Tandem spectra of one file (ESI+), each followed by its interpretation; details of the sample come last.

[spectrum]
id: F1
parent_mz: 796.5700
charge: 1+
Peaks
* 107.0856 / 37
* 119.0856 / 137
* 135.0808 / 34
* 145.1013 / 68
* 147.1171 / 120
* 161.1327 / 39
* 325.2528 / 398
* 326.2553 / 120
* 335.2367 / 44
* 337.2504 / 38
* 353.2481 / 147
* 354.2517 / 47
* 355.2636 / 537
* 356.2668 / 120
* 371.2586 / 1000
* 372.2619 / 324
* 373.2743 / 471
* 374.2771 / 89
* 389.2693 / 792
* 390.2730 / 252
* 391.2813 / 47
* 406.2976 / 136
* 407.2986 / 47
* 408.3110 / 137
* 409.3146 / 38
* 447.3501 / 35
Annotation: Ion formula probably C48H78NO8+. (p = 0.61). It comes off at 289 s.
Structure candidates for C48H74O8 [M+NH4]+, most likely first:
  13% CC(CCC(=O)O)C1CCC2C3CCC4CC(OC(=O)CCC(C)C5CCC6C7C(O)CC8CC(O)CCC8(C)C7CC(=O)C56C)CCC4(C)C3CC(=O)C12C (in silico)
  87% not listed
Fragment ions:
  m/z 408.3110 C24H42NO4+
  m/z 406.2976 C24H40NO4+
  m/z 389.2693 C24H37O4+
  m/z 373.2743 C24H37O3+
  m/z 371.2586 C24H35O3+
  m/z 355.2636 C24H35O2+
  m/z 353.2481 C24H33O2+
  m/z 335.2367 C24H31O+
  m/z 325.2528 C23H33O+
  m/z 147.1171 C11H15+
  m/z 145.1013 C11H13+
  m/z 119.0856 C9H11+

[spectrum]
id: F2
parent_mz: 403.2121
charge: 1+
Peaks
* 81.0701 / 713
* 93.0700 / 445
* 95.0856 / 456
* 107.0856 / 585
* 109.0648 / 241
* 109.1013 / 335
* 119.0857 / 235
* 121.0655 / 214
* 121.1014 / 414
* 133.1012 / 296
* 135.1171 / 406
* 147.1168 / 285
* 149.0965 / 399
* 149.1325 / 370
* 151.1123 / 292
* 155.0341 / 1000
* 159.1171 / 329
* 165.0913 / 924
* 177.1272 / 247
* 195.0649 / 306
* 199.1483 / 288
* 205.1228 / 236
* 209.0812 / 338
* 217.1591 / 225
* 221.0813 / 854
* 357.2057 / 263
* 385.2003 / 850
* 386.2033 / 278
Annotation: Ion formula probably C23H31O6+. This scan alone may not settle the call. (p = 0.79). It comes off at 290 s.
Fragment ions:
  m/z 385.2003 C23H29O5+ (H2O lost)
  m/z 357.2057 C22H29O4+ (CH2O2 lost)
  m/z 221.0813 C12H13O4+
  m/z 217.1591 C15H21O+
  m/z 209.0812 C11H13O4+
  m/z 205.1228 C13H17O2+
  m/z 199.1483 C15H19+
  m/z 195.0649 C10H11O4+
  m/z 177.1272 C12H17O+
  m/z 165.0913 C10H13O2+
  m/z 159.1171 C12H15+
  m/z 155.0341 C7H7O4+
  m/z 151.1123 C10H15O+
  m/z 149.1325 C11H17+
  m/z 149.0965 C10H13O+
  m/z 147.1168 C11H15+
  m/z 135.1171 C10H15+
  m/z 121.0655 C8H9O+
  m/z 119.0857 C9H11+
  m/z 109.1013 C8H13+
  m/z 109.0648 C7H9O+
  m/z 107.0856 C8H11+
  m/z 95.0856 C7H11+
  m/z 93.0700 C7H9+
  m/z 81.0701 C6H9+

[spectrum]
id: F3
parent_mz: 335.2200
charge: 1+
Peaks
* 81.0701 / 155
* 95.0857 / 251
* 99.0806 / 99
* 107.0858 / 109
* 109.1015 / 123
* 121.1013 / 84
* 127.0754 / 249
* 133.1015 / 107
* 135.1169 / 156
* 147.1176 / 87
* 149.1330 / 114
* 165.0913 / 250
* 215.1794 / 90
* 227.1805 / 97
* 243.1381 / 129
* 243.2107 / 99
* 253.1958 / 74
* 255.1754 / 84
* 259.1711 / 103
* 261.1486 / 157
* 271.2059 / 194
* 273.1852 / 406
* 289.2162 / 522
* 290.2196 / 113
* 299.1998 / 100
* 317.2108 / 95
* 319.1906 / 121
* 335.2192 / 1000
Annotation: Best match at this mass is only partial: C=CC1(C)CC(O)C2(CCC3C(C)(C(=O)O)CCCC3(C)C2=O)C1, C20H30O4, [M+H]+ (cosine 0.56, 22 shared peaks). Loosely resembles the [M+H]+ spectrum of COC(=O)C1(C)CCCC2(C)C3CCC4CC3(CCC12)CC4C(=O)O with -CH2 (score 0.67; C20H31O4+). Candidate ion formulas, none certain: C20H31O4+, score 0.86. If C20H31O4+: peaks explained: 319.1906 C19H27O4+, 317.2108 C20H29O3+, 299.1998 C20H27O2+, 289.2162 C19H29O2+, 273.1852 C18H25O2+, 271.2059 C19H27O+, 261.1486 C16H21O3+, 259.1711 C17H23O2+, 255.1754 C18H23O+, 253.1958 C19H25+, 243.2107 C18H27+, 227.1805 C17H23+, 215.1794 C16H23+, 165.0913 C10H13O2+, 149.1330 C11H17+, 147.1176 C11H15+, 135.1169 C10H15+, 127.0754 C7H11O2+, 109.1015 C8H13+, 107.0858 C8H11+, 99.0806 C6H11O+, 95.0857 C7H11+, 81.0701 C6H9+. Precursor loses H2O to 317.2108, 2 H2O to 299.1998. It comes off at 290 s.

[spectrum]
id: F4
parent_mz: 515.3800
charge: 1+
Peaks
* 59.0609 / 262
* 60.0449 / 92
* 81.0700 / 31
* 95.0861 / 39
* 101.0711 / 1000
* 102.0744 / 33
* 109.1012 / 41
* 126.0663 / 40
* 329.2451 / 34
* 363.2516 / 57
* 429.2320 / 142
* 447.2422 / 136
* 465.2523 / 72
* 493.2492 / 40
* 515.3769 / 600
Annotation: Fragments with one fitting formula: 101.0711 C4H9N2O+, 60.0449 C2H6NO+, 59.0609 C2H7N2+. It comes off at 290 s.

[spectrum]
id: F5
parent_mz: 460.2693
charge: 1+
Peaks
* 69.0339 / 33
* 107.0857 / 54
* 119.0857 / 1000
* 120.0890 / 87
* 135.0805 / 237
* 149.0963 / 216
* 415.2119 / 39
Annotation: C26H38NO6+; most likely C26H34O6 as [M+NH4]+. No structure assigned. This scan alone may not settle the call. (p = 0.72). It comes off at 291 s.
Fragment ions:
  m/z 149.0963 C10H13O+
  m/z 135.0805 C9H11O+
  m/z 119.0857 C9H11+
  m/z 107.0857 C8H11+

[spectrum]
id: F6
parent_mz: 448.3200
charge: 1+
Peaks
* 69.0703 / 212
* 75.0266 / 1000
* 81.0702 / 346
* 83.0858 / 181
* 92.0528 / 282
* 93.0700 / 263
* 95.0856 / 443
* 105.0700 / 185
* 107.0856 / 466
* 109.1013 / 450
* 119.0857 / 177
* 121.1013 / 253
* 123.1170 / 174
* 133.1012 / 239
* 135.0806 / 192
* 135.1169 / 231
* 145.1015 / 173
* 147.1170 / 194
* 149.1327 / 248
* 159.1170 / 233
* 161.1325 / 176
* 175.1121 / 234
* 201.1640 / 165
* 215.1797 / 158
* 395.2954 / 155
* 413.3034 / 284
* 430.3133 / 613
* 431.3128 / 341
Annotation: Fragments with one fitting formula: 161.1325 C12H17+, 159.1170 C12H15+, 149.1327 C11H17+, 147.1170 C11H15+, 145.1015 C11H13+, 135.1169 C10H15+, 123.1170 C9H15+, 119.0857 C9H11+, 109.1013 C8H13+, 107.0856 C8H11+, 105.0700 C8H9+, 95.0856 C7H11+, 93.0700 C7H9+, 83.0858 C6H11+, 81.0702 C6H9+, 69.0703 C5H9+. It comes off at 292 s.

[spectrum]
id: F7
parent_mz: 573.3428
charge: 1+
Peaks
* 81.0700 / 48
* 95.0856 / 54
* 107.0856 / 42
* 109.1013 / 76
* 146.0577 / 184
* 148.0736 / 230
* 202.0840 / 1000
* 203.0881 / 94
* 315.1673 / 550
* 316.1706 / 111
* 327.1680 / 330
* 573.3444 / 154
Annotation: Fragments with one fitting formula: 109.1013 C8H13+, 95.0856 C7H11+. It comes off at 293 s.

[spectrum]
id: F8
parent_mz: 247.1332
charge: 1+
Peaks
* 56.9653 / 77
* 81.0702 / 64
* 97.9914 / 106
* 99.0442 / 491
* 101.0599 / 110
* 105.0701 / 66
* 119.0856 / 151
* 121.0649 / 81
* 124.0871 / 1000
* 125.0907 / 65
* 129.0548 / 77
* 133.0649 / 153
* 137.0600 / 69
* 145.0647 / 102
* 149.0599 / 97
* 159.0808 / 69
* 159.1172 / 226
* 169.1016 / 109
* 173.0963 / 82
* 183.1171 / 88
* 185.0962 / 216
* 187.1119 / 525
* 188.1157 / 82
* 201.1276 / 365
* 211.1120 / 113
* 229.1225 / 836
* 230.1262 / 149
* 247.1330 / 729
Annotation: Composition C15H19O3+; not identified further. (p = 1.00). It comes off at 293 s.
Fragment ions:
  m/z 247.1330 C15H19O3+ precursor
  m/z 229.1225 C15H17O2+ (H2O lost)
  m/z 211.1120 C15H15O+ (2 H2O lost)
  m/z 201.1276 C14H17O+ (CH2O2 lost)
  m/z 187.1119 C13H15O+ (C2H4O2 lost)
  m/z 185.0962 C13H13O+ (C2H6O2 lost)
  m/z 183.1171 C14H15+ (CH2O2 + H2O lost)
  m/z 173.0963 C12H13O+ (C3H6O2 lost)
  m/z 169.1016 C13H13+ (C2H6O3 lost)
  m/z 159.1172 C12H15+ (C3H4O3 lost)
  m/z 159.0808 C11H11O+ (C4H8O2 lost)
  m/z 149.0599 C9H9O2+ (C6H10O lost)
  m/z 145.0647 C10H9O+
  m/z 137.0600 C8H9O2+
  m/z 133.0649 C9H9O+
  m/z 129.0548 C6H9O3+
  m/z 121.0649 C8H9O+
  m/z 119.0856 C9H11+
  m/z 105.0701 C8H9+
  m/z 101.0599 C5H9O2+
  m/z 99.0442 C5H7O2+
  m/z 81.0702 C6H9+

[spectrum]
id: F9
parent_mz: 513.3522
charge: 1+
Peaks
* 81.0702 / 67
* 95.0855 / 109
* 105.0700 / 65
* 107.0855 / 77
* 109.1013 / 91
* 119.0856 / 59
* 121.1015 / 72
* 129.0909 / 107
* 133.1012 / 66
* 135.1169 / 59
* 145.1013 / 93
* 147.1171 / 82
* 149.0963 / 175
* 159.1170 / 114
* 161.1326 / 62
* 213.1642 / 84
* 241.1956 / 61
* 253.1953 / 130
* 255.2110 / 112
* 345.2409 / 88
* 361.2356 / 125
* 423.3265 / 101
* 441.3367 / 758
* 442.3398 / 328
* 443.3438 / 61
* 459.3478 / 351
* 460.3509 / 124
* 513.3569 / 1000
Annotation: Fragments with one fitting formula: 161.1326 C12H17+, 159.1170 C12H15+, 147.1171 C11H15+, 145.1013 C11H13+, 135.1169 C10H15+, 119.0856 C9H11+, 109.1013 C8H13+, 107.0855 C8H11+, 105.0700 C8H9+, 95.0855 C7H11+, 81.0702 C6H9+. It comes off at 293 s.

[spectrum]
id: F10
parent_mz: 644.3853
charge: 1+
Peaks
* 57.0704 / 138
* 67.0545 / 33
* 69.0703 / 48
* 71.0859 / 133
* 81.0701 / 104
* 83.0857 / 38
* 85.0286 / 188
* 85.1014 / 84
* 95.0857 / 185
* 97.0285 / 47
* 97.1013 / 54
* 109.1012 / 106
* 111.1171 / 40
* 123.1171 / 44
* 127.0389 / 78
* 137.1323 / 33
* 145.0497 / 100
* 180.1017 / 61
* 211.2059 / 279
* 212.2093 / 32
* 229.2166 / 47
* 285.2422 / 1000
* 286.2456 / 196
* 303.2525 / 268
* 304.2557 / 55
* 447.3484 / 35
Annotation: Ion formula probably C29H58NO14+. It comes off at 293 s.
Fragment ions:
  m/z 303.2525 C17H35O4+
  m/z 285.2422 C17H33O3+
  m/z 229.2166 C14H29O2+
  m/z 211.2059 C14H27O+
  m/z 180.1017 C10H14NO2+
  m/z 145.0497 C6H9O4+
  m/z 127.0389 C6H7O3+
  m/z 123.1171 C9H15+
  m/z 111.1171 C8H15+
  m/z 109.1012 C8H13+
  m/z 97.1013 C7H13+
  m/z 97.0285 C5H5O2+
  m/z 95.0857 C7H11+
  m/z 85.1014 C6H13+
  m/z 85.0286 C4H5O2+
  m/z 81.0701 C6H9+
  m/z 71.0859 C5H11+
  m/z 69.0703 C5H9+
  m/z 57.0704 C4H9+

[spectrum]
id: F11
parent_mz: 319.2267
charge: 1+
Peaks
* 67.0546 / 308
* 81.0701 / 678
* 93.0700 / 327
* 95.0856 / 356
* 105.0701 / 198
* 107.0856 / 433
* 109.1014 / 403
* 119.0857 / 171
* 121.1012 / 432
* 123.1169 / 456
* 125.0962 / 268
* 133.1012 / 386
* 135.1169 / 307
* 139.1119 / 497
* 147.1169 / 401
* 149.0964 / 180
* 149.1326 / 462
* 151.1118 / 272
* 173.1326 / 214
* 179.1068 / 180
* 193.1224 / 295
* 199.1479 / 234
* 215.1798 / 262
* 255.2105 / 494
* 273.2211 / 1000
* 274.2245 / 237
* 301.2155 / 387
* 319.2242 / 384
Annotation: Ion formula probably C18H32NaO3+. This ion alone may not settle the call. (p = 0.85). It comes off at 294 s.
Fragment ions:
  m/z 319.2242 C18H32NaO3+ precursor
  m/z 301.2155 C18H30NaO2+ (H2O lost)
  m/z 215.1798 C16H23+
  m/z 199.1479 C15H19+
  m/z 193.1224 C12H17O2+
  m/z 179.1068 C11H15O2+
  m/z 173.1326 C13H17+
  m/z 151.1118 C10H15O+
  m/z 149.1326 C11H17+
  m/z 149.0964 C10H13O+
  m/z 147.1169 C11H15+
  m/z 139.1119 C9H15O+
  m/z 135.1169 C10H15+
  m/z 125.0962 C8H13O+
  m/z 123.1169 C9H15+
  m/z 119.0857 C9H11+
  m/z 109.1014 C8H13+
  m/z 107.0856 C8H11+
  m/z 105.0701 C8H9+
  m/z 95.0856 C7H11+
  m/z 93.0700 C7H9+
  m/z 81.0701 C6H9+
  m/z 67.0546 C5H7+

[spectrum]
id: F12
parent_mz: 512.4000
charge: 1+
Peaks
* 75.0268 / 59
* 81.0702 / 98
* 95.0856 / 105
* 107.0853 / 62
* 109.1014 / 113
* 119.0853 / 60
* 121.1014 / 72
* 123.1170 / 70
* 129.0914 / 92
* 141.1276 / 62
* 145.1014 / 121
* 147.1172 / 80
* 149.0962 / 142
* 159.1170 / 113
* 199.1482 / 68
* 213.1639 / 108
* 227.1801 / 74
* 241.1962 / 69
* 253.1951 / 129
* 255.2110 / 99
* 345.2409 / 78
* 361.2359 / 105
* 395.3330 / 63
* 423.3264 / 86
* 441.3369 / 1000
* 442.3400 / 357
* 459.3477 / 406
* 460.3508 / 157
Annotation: Fragments with one fitting formula: 159.1170 C12H15+, 147.1172 C11H15+, 145.1014 C11H13+, 129.0914 C7H13O2+, 123.1170 C9H15+, 119.0853 C9H11+, 109.1014 C8H13+, 107.0853 C8H11+, 95.0856 C7H11+, 81.0702 C6H9+. It comes off at 295 s.

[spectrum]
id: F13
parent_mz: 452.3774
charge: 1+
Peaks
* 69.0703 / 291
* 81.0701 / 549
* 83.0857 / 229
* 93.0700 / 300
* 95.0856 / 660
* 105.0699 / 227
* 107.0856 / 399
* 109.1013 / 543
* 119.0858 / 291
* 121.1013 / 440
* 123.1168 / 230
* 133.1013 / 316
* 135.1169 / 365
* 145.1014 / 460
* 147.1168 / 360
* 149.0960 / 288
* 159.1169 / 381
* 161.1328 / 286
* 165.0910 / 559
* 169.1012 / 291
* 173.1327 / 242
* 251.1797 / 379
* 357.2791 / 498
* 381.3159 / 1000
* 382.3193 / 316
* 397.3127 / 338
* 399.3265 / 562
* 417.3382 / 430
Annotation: Fragments with one fitting formula: 173.1327 C13H17+, 169.1012 C13H13+, 161.1328 C12H17+, 159.1169 C12H15+, 147.1168 C11H15+, 145.1014 C11H13+, 135.1169 C10H15+, 123.1168 C9H15+, 119.0858 C9H11+, 109.1013 C8H13+, 107.0856 C8H11+, 105.0699 C8H9+, 95.0856 C7H11+, 93.0700 C7H9+, 83.0857 C6H11+, 81.0701 C6H9+, 69.0703 C5H9+. It comes off at 295 s.

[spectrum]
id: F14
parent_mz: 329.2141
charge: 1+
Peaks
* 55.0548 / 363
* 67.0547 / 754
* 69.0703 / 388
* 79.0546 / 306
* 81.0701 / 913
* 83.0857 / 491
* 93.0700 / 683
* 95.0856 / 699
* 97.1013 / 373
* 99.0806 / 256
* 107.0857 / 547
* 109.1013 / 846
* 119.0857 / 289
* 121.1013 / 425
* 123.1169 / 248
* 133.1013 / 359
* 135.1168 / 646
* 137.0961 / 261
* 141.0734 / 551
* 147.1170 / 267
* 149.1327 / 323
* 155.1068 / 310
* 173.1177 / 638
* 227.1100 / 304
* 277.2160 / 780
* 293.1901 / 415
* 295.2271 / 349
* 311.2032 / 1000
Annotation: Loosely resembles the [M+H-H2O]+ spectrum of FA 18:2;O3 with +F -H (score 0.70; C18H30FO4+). Candidate ion formulas, none certain: C18H33O3S+, score 0.64. If C18H33O3S+: fragment formulas: 311.2032 C18H31O2S+, 295.2271 C18H31O3+, 277.2160 C18H29O2+, 227.1100 C12H19O2S+, 173.1177 C9H17O3+, 155.1068 C9H15O2+, 149.1327 C11H17+, 147.1170 C11H15+, 141.0734 C8H13S+, 137.0961 C9H13O+, 135.1168 C10H15+, 123.1169 C9H15+, 119.0857 C9H11+, 109.1013 C8H13+, 107.0857 C8H11+, 99.0806 C6H11O+, 97.1013 C7H13+, 95.0856 C7H11+, 93.0700 C7H9+, 83.0857 C6H11+, 81.0701 C6H9+, 79.0546 C6H7+, 69.0703 C5H9+, 67.0547 C5H7+, 55.0548 C4H7+. Precursor loses H2O to 311.2032, H2S to 295.2271. It comes off at 296 s.

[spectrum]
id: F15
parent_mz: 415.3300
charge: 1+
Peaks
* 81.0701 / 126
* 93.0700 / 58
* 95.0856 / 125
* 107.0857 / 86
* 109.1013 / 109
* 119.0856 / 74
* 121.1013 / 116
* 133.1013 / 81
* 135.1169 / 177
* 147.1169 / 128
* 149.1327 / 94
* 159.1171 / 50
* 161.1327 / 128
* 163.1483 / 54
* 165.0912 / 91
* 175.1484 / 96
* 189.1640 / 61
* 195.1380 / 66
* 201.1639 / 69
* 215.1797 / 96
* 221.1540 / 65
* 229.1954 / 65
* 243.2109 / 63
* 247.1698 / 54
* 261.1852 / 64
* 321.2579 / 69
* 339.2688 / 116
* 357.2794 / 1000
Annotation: Candidate ion formulas, none certain: C26H43N2O2+, score 0.21. Fragments with one fitting formula: 163.1483 C12H19+, 161.1327 C12H17+, 159.1171 C12H15+, 149.1327 C11H17+, 147.1169 C11H15+, 135.1169 C10H15+, 119.0856 C9H11+, 109.1013 C8H13+, 107.0857 C8H11+, 95.0856 C7H11+, 93.0700 C7H9+, 81.0701 C6H9+. It comes off at 296 s.

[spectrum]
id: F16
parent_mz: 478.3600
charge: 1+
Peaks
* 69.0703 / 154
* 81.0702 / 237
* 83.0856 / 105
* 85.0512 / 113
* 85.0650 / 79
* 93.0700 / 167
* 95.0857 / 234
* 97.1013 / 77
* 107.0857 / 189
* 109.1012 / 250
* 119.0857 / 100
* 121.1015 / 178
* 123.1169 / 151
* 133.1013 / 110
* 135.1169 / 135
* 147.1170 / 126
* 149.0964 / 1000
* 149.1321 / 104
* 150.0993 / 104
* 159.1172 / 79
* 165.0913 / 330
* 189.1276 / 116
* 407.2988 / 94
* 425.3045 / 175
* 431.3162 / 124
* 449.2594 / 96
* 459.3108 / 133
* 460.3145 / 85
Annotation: Fragments with one fitting formula: 159.1172 C12H15+, 149.1321 C11H17+, 147.1170 C11H15+, 135.1169 C10H15+, 123.1169 C9H15+, 119.0857 C9H11+, 109.1012 C8H13+, 107.0857 C8H11+, 97.1013 C7H13+, 95.0857 C7H11+, 93.0700 C7H9+, 83.0856 C6H11+, 81.0702 C6H9+, 69.0703 C5H9+. It comes off at 296 s.

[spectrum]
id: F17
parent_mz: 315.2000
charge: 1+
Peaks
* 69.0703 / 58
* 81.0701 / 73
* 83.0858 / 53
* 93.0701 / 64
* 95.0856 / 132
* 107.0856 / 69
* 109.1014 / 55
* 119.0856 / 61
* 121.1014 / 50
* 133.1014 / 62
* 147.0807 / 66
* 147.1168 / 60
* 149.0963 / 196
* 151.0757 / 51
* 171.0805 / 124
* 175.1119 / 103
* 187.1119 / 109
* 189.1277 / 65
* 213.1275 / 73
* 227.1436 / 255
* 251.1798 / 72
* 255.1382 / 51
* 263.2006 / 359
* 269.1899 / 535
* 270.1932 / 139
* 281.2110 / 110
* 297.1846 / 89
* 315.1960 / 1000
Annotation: Fragments with one fitting formula: 109.1014 C8H13+, 107.0856 C8H11+, 95.0856 C7H11+, 93.0701 C7H9+, 83.0858 C6H11+, 81.0701 C6H9+, 69.0703 C5H9+. It comes off at 296 s.

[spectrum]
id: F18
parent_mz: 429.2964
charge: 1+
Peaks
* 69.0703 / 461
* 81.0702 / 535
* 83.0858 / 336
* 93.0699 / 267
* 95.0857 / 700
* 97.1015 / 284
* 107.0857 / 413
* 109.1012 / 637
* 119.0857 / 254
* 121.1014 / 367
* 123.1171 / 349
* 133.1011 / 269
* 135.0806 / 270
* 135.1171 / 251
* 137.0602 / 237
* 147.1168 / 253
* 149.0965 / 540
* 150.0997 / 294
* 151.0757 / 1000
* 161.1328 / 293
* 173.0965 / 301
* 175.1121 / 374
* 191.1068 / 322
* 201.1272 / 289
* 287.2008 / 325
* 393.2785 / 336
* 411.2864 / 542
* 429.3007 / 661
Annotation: Ion formula probably C25H42NaO4+. This scan alone may not settle the call. (p = 0.53). It comes off at 297 s.
Fragment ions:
  m/z 429.3007 C25H42NaO4+ precursor
  m/z 411.2864 C25H40NaO3+ (H2O lost)
  m/z 287.2008 C19H27O2+
  m/z 201.1272 C14H17O+
  m/z 191.1068 C12H15O2+
  m/z 175.1121 C12H15O+
  m/z 173.0965 C12H13O+
  m/z 161.1328 C12H17+
  m/z 151.0757 C9H11O2+
  m/z 149.0965 C10H13O+
  m/z 147.1168 C11H15+
  m/z 137.0602 C8H9O2+
  m/z 135.1171 C10H15+
  m/z 135.0806 C9H11O+
  m/z 123.1171 C9H15+
  m/z 119.0857 C9H11+
  m/z 109.1012 C8H13+
  m/z 107.0857 C8H11+
  m/z 97.1015 C7H13+
  m/z 95.0857 C7H11+
  m/z 93.0699 C7H9+
  m/z 83.0858 C6H11+
  m/z 81.0702 C6H9+
  m/z 69.0703 C5H9+

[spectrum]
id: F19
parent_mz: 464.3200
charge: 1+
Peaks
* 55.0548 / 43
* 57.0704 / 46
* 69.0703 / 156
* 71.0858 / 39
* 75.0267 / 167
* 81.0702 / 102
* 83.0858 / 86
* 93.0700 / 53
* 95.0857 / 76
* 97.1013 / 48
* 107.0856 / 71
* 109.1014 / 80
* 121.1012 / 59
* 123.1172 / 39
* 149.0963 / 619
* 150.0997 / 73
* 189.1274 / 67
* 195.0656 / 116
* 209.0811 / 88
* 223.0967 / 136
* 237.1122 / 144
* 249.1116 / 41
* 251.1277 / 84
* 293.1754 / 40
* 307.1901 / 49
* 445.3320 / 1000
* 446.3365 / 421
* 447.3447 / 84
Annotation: Ion formula probably C27H46NO3S+. This scan alone may not settle the call. Some main peaks are unassigned, so the spectrum may be mixed. It comes off at 297 s.

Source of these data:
Organism or sample type: Rattus norvegicus
Mass spectrometer: Q Exactive
Preparation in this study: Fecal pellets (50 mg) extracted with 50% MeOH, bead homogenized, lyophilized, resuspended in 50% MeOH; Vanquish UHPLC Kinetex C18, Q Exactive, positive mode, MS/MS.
Material: feces
Dataset: ONR RatStudy
MassIVE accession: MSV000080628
